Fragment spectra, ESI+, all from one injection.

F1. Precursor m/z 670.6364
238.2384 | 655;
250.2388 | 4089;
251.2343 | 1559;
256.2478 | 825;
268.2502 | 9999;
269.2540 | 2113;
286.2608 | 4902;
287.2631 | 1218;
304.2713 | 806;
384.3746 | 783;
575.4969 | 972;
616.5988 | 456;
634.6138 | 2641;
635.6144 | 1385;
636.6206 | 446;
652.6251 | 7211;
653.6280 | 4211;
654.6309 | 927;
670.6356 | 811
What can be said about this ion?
Tentative composition C41H84NO5+. Much of the strong signal is not assigned to this ion. RT = 483 s

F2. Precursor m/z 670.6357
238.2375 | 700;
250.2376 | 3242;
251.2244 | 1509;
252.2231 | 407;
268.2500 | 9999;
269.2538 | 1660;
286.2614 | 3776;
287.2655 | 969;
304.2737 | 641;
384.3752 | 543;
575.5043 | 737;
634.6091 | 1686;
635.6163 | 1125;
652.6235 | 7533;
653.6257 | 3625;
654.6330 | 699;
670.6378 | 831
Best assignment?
Tentative composition C41H84NO5+. Much of the strong signal is not assigned to this ion. RT = 484 s

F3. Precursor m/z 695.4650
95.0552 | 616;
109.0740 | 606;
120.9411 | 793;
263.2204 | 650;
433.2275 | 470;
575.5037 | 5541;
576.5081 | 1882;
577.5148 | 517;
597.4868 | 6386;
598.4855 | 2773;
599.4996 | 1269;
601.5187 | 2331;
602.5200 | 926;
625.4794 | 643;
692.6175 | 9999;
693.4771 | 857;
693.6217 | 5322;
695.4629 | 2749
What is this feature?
The ion is C37H69NaO8P+. RT = 484 s

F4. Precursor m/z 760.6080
184.0529 | 3403 [C12H8O2+•];
601.5169 | 1418 [C39H69O4+];
602.5240 | 668;
692.6199 | 9999;
693.6201 | 4797;
694.6225 | 1047
Which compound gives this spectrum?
Tentative composition C46H82NO7+. This scan alone may not settle the call. (p = 0.72). RT = 486 s

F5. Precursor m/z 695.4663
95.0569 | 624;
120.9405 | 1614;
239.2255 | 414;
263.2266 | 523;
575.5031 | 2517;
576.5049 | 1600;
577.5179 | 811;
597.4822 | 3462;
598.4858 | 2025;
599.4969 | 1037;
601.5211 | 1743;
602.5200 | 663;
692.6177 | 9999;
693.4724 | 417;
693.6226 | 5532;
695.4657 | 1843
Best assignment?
The ion is C37H69NaO8P+. Much of the strong signal is not assigned to this ion. RT = 486 s

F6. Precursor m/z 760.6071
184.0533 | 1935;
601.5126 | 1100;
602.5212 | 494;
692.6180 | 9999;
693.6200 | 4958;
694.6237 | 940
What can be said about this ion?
Tentative composition C46H82NO7+. This scan alone may not settle the call. (p = 0.72). RT = 487 s

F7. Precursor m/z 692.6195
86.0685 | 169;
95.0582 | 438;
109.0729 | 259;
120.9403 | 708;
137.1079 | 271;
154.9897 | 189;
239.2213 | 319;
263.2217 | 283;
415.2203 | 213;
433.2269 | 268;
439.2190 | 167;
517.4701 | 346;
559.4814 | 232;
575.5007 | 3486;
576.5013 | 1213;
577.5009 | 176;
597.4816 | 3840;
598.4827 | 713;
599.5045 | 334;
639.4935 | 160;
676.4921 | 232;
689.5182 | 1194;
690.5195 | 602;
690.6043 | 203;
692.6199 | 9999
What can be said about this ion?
Tentative composition C41H83NNaO5+. Another ion of the same compound would help confirm this. RT = 488 s

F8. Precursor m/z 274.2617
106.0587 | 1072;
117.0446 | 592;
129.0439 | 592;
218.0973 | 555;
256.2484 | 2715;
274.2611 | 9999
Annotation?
Formula: undetermined. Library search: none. RT = 488 s

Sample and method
Organism: Ramaria gelatonosa var. oregonensis
Instrument: impact HD
Study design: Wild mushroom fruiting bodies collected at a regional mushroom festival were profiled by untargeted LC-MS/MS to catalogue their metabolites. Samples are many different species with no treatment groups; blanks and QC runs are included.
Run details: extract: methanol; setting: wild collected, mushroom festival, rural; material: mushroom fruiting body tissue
Dataset: Mount Pisgah Mushrooms 2019 Samples
Tags: Mushrooms, Mount Pisgah
